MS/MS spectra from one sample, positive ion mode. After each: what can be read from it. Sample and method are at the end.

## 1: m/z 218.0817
71.0861	17
80.0500	5	C5H6N+
81.0342	18	C5H5O+
86.0971	7
95.0498	18	C6H7O+
108.0450	8	C6H6NO+
111.0446	5	C6H7O2+
121.1015	5
122.0604	7	C7H8NO+ loss of C5H4O2
126.0557	5	C6H8NO2+ loss of C6H4O
130.0654	6	C9H8N+ loss of C3H4O3
144.0814	7	C10H10N+ loss of C2H2O3
149.0239	8	C8H5O3+ loss of C4H7N
160.0762	6	C10H10NO+ loss of C2H2O2
162.0910	5
172.0762	16	C11H10NO+ loss of CH2O2
173.0715	14
173.1075	7
175.0867	19
176.0708	36	C10H10NO2+ loss of C2H2O
190.0861	24
190.9538	6
191.0819	7
200.0710	30	C12H10NO2+ loss of H2O
200.1291	5
201.1028	21
203.1440	37
218.0813	100	precursor
Tentative composition C12H12NO3+. Observed at 0.1 min.

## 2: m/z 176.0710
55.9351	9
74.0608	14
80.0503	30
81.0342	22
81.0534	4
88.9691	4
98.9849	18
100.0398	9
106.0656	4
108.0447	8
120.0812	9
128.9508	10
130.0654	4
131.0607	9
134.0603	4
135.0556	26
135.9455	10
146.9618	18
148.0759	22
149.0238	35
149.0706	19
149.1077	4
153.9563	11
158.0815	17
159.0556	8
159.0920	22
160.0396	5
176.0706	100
Tentative composition C10H10NO2+. This scan alone may not settle the call. Observed at 0.2 min.

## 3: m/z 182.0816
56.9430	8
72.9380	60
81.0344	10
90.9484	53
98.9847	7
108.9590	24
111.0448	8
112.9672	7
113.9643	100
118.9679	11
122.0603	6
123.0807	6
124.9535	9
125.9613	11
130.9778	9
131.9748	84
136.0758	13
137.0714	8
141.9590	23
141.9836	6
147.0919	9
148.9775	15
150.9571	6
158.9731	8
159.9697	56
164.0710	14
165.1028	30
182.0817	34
Tentative composition C9H12NO3+. Much of the strong signal is not assigned to this ion. Observed at 0.4 min.

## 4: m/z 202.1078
58.0659	6	C3H8N+
60.0817	29	C3H10N+
68.0502	3	C4H6N+
69.0343	2	C4H5O+
80.0502	3	C5H6N+
81.0343	2	C5H5O+
86.0971	3	C5H12N+
95.0500	11	C6H7O+
97.0291	29	C5H5O2+
102.0917	2	C5H12NO+
108.0453	5	C6H6NO+ loss of C3H10O3
110.0604	2	C6H8NO+ loss of C3H8O3
112.0762	2	C6H10NO+ loss of C3H6O3
112.1127	2	C7H14N+ loss of C2H2O4
125.0239	24	C6H5O3+ loss of C3H11NO
126.0555	5	C6H8NO2+ loss of C3H8O2
129.0547	2	C6H9O3+ loss of C3H7NO
129.1394	2
143.0342	9	C6H7O4+ loss of C3H9N
156.0670	2	C7H10NO3+ loss of C2H6O
157.0758	5
160.0759	13
174.0920	3
175.0875	9
184.0976	2	C9H14NO3+ loss of H2O
184.1339	9
185.0718	7
202.1080	100	precursor
Tentative composition C9H16NO4+. Observed at 0.4 min.

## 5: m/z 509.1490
185.0427	13	C6H10NaO5+
347.0959	71	C12H20NaO10+
348.0992	10
509.1493	100	precursor
Likely formula C18H30O15 ([M+Na]+, ion C18H30NaO15+). Observed at 0.4 min.

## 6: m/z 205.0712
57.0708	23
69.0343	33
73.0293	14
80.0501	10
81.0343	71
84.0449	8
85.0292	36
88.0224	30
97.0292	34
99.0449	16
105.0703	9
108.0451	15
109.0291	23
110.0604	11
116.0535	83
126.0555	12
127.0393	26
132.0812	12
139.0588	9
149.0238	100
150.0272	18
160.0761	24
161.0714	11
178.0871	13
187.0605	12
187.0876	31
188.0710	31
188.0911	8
Ion formula C8H13O6+; adduct and structure open. Observed at 0.4 min.

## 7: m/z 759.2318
60.0453	17	C2H6NO+
68.0502	2
80.0502	4
81.0345	3
84.0452	50	C4H6NO+
85.0483	3
96.0451	18	C5H6NO+
97.0292	7	C5H5O2+
98.0609	16	C5H8NO+
108.0451	5	C6H6NO+
109.0291	5	C6H5O2+
126.0555	88	C6H8NO2+
127.0396	5	C6H7O3+
127.0593	5
138.0554	60	C7H8NO2+
139.0592	4
141.0184	3
144.0660	58	C6H10NO3+
145.0697	3
168.0660	12	C8H10NO3+
186.0767	40	C8H12NO4+
187.0806	3
204.0873	100	C8H14NO5+
205.0909	8
380.1204	6	C14H22NO11+
556.1529	23	C20H30NO17+
557.1556	6
759.2321	22	precursor
Likely formula C28H44N2O23 ([M+H-H2O]+, ion C28H43N2O22+). Likely class: Organooxygen compounds. Observed at 0.4 min.
Possible structures (probability): beta-GlcpA-(1->3)-GlcpNAc-(1->4)-GlcpA-(1->3)-GlcpNAc, CC(=O)NC1C(O)OC(CO)C(O)C1OC1OC(C(=O)O)C(OC2OC(CO)C(O)C(OC3OC(C(=O)O)C(O)C(O)C3O)C2NC(C)=O)C(O)C1O as [M+H-H2O]+ (0.07); CC(=O)NC1C(O)OC(CO)C(O)C1OC1OC(C(=O)O)C(OC2OC(CO)C(O)C(OC3OC(C(=O)O)=CC(O)C3O)C2NC(C)=O)C(O)C1O as [M+H]+ (0.07); not listed (0.86)

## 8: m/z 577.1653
80.0501	4
81.0343	6	C5H5O+
84.0452	26	C4H6NO+
96.0451	6	C5H6NO+
98.0608	13	C5H8NO+
108.0451	15	C6H6NO+
109.0291	10	C6H5O2+
126.0555	99	C6H8NO2+
127.0394	5	C6H7O3+
127.0587	7
138.0554	100	C7H8NO2+
139.0589	7
144.0661	22	C6H10NO3+
150.0553	11	C8H8NO2+
168.0661	44	C8H10NO3+
169.0689	4
186.0766	15	C8H12NO4+
204.0873	75	C8H14NO5+
205.0905	5
206.0216	17	C6H9NO5P+
222.0979	19	C8H16NO6+
248.0327	13	C8H11NO6P+
258.0979	5	C11H16NO6+
266.0433	10	C8H13NO7P+
356.0754	60	C11H19NO10P+
357.0760	9
559.1554	14	C19H32N2O15P+ loss of H2O
560.1538	6
[M+H]+ of C19H33N2O16P; a weak lead is CC(=O)NC1C(O)OC(CO)C(OC2OC(COP(=O)(O)O)C(O)C(OC(C)C(=O)O)C2NC(C)=O)C1O or something close to it. Likely class: Organooxygen compounds. Observed at 0.4 min.
Possible structures for C19H33N2O16P [M+H]+ (probability): CC(=O)NC1C(O)OC(CO)C(OC2OC(COP(=O)(O)O)C(O)C(OC(C)C(=O)O)C2NC(C)=O)C1O (0.18); not listed (0.82)

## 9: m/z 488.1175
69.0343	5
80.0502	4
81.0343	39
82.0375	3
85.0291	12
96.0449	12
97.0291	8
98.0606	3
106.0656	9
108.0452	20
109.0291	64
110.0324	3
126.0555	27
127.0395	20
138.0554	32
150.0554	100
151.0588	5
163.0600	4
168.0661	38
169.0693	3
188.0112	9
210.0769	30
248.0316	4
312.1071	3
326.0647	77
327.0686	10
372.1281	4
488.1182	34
Candidate ion formulas, none certain: C27H22NO6S+ (score 0.45, explains 94%). Losses from the precursor: C6H10O5 to 326.0647. Low-mass fragments fit 168.0661 C8H10NO3+, 150.0554 C8H8NO2+, 138.0554 C7H8NO2+, 127.0395 C6H7O3+, 126.0555 C6H8NO2+, 109.0291 C6H5O2+, 108.0452 C6H6NO+, 106.0656 C7H8N+, 97.0291 C5H5O2+, 96.0449 C5H6NO+, 85.0291 C4H5O2+, 81.0343 C5H5O+. Observed at 0.4 min.

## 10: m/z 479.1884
84.0452	15	C4H6NO+
96.0452	9	C5H6NO+
98.0608	7	C5H8NO+
109.0289	2
126.0556	30	C6H8NO2+
138.0554	100	C7H8NO2+
139.0586	9
144.0659	16	C6H10NO3+
168.0660	16	C8H10NO3+
186.0767	13	C8H12NO4+
204.0874	39	C8H14NO5+
205.0907	4
276.1087	22	C11H18NO7+
277.1110	4
479.1878	5	precursor
Likely (NAG)(NAM)-None, CC(=O)NC1C(OC2C(CO)OC(O)C(NC(C)=O)C2OC(C)C(=O)O)OC(CO)C(O)C1O or a close isomer (C19H32N2O13, [M+H-H2O]+). Likely class: Organooxygen compounds. Observed at 0.4 min.
Possible structures (probability): (NAG)(NAM)-None, CC(=O)NC1C(OC2C(CO)OC(O)C(NC(C)=O)C2OC(C)C(=O)O)OC(CO)C(O)C1O as [M+H-H2O]+ (0.24); (NAG)(anNAM)-None, CC(=O)NC1C(OC2C3COC(O3)C(NC(C)=O)C2OC(C)C(=O)O)OC(CO)C(O)C1O as [M+H]+ (0.07); beta-MurNAc-(1->4)-GlcpNAc, CC(=O)NC1C(O)OC(CO)C(OC2OC(CO)C(O)C(OC(C)C(=O)O)C2NC(C)=O)C1O as [M+H-H2O]+ (0.07); CC(=O)NC1C(OC(=O)C(C)OC2C(O)C(CO)OC(O)C2NC(C)=O)OC(CO)C(O)C1O as [M+H-H2O]+ (0.03); not listed (0.59)

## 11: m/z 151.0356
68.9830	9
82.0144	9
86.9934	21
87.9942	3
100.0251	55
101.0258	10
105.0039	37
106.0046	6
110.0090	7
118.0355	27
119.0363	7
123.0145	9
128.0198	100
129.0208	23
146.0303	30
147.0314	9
Probably not a sample metabolite as such: magnesium adduct ion, MgC5H7N2O2+. Observed at 0.6 min.

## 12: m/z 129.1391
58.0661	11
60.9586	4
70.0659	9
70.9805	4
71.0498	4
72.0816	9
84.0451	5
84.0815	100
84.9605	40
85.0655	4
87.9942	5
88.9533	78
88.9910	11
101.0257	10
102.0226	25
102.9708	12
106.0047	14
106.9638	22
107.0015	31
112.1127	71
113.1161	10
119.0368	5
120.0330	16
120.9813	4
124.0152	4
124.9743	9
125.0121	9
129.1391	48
Likely formula C7H16N2 ([M+H]+, ion C7H17N2+). Much of the strong signal is not assigned to this ion. Observed at 0.6 min.

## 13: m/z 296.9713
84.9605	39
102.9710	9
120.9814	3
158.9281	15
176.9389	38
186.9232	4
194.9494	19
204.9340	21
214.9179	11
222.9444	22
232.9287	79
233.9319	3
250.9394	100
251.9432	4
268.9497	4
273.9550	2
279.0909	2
Reads as inorganic or metal-containing ion. Observed at 0.6 min.

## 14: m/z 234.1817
56.0503	13	C3H6N+
69.0342	9	C4H5O+
72.0816	64	C4H10N+
74.0607	9	C3H8NO+
85.0291	10	C4H5O2+
86.0607	8	C4H8NO+
87.0321	8
90.0556	27	C3H8NO2+
94.9302	11
97.0293	24	C5H5O2+
102.0557	37	C4H8NO2+
104.1077	100	C5H14NO+
112.0398	10	C5H6NO2+
127.0394	10	C6H7O3+
143.0585	16
146.0817	23	C6H12NO3+ loss of C4H12N2
146.9967	9
161.0687	8
163.0866	15
168.0660	10
170.0816	17
188.0923	28
189.0073	14
216.0874	57
216.1231	11
217.0913	14
217.1551	20	C10H21N2O3+ loss of NH3
234.1816	32	precursor
Likely formula C10H23N3O3 ([M+H]+, ion C10H24N3O3+). This scan alone may not settle the call. Observed at 0.6 min.
Possible structures for C10H23N3O3 [M+H]+ (probability): NCCCCNCCCNC(=O)C(O)CO (in silico) (0.15); NCCCNCCCCNC(=O)C(O)CO (in silico) (0.04); not listed (0.81)

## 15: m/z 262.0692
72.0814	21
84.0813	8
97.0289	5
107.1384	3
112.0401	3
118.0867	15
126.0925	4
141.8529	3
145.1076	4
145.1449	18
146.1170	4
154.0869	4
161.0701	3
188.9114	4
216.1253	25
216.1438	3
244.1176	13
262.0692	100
Ion formula C8H17KNO6+; adduct and structure open. This ion alone may not settle the call. Observed at 0.6 min.

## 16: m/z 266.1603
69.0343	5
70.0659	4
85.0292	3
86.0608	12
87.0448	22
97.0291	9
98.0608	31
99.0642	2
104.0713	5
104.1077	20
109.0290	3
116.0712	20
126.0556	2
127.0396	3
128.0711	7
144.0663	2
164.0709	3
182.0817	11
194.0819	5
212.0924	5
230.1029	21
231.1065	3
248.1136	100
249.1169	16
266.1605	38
Ion formula C11H24NO6+; adduct and structure open. Observed at 0.6 min.

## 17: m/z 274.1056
70.0658	12	C4H8N+
84.0453	10	C4H6NO+
84.0816	2
97.0291	24	C5H5O2+
109.0290	3
113.0715	31
122.9248	10
130.0504	23	C5H8NO3+
138.0551	8	C7H8NO2+
142.0499	3	C6H8NO3+
146.0816	3	C6H12NO3+
154.0486	2
156.0428	9	C5H11KNO2+
157.0457	3
158.0402	13
164.0710	3
171.0429	3
178.9341	7
187.0372	71	C6H12KO4+ loss of C4H9NO
188.0407	5
192.0662	3
215.0318	6	C7H12KO5+ loss of C3H9N
226.0718	3
238.0711	11
256.0819	7
256.1294	8
256.9690	5
274.1075	100	precursor
Likely formula C10H21NO5 ([M+K]+, ion C10H21KNO5+). This ion alone may not settle the call. Observed at 0.6 min.

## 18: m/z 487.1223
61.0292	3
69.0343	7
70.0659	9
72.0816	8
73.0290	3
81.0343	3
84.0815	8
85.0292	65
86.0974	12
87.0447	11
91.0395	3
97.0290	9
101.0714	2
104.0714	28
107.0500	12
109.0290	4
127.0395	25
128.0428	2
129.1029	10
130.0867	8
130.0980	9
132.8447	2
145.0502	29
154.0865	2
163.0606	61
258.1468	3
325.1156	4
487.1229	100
Low-mass fragments fit 145.0502 C6H9O4+, 130.0980 C5H12N3O+, 130.0867 C6H12NO2+, 129.1029 C6H13N2O+, 127.0395 C6H7O3+, 109.0290 C6H5O2+, 107.0500 C7H7O+, 104.0714 C4H10NO2+, 97.0290 C5H5O2+, 87.0447 C4H7O2+, 86.0974 C5H12N+, 85.0292 C4H5O2+, 84.0815 C5H10N+, 72.0816 C4H10N+, 70.0659 C4H8N+, 69.0343 C4H5O+, 61.0292 C2H5O2+. Observed at 0.8 min.

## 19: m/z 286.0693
70.0660	4	C4H8N+
84.0451	2
97.0291	5	C5H5O2+
107.0498	100	C7H7O+
108.0531	7
112.0764	3
115.0396	2
124.0762	3
127.0395	3
144.0660	12	C6H10NO3+
162.0766	65	C6H12NO4+
163.0801	4
180.0874	7	C6H14NO5+
268.1187	24
269.1209	4
286.0678	11	precursor
Tentative composition C10H17KNO6+. This ion alone may not settle the call. Observed at 0.8 min.

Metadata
Sample origin: Cyrtopodium glutiniferum
Mass spectrometer: Q Exactive Plus
Study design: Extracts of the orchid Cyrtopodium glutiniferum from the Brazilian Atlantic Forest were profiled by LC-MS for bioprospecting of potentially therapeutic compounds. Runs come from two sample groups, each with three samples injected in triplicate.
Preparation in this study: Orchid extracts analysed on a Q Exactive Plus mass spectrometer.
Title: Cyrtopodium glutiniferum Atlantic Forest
